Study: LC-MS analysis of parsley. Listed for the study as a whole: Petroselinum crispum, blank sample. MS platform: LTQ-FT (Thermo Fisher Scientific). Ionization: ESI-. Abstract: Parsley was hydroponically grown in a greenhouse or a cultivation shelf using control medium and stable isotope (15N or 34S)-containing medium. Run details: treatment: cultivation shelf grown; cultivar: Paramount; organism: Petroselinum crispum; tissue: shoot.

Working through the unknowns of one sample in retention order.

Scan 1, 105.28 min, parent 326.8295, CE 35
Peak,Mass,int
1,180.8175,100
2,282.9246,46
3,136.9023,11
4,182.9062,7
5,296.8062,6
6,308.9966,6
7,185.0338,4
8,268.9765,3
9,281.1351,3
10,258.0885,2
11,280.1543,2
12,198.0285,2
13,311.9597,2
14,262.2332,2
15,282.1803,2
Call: Reads as inorganic or metal-containing ion.

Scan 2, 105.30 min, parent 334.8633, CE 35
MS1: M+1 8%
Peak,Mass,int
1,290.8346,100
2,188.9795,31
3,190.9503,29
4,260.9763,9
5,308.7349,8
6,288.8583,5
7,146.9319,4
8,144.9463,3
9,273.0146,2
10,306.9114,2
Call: Reads as inorganic or metal-containing ion.

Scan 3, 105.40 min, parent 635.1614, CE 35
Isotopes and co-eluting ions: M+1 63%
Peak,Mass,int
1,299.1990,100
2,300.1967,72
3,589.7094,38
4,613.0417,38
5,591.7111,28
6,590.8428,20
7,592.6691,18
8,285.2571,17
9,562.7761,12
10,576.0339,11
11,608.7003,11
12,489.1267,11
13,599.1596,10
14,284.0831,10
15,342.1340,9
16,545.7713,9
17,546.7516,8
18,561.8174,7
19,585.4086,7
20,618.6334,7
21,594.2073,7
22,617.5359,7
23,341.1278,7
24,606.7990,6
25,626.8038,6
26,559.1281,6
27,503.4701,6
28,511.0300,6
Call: Composition C29H31O16-; not identified further. This scan alone may not settle the call.

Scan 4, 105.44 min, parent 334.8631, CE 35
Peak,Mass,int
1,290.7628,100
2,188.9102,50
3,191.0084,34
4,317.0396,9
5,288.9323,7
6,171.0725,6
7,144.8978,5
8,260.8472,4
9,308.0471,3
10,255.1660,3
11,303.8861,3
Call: Reads as inorganic or metal-containing ion.

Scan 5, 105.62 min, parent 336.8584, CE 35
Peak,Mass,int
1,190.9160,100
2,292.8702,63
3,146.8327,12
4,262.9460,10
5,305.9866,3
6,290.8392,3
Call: Reads as inorganic or metal-containing ion.

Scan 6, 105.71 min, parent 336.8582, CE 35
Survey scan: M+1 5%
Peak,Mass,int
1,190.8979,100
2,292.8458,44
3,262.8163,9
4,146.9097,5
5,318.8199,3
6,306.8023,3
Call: Reads as inorganic or metal-containing ion.

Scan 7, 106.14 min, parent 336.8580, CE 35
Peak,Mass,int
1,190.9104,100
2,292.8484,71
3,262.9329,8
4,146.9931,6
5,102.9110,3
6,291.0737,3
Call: Reads as inorganic or metal-containing ion.

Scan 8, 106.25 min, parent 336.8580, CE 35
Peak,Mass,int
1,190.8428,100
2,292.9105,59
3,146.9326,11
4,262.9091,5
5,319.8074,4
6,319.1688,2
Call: Reads as inorganic or metal-containing ion.
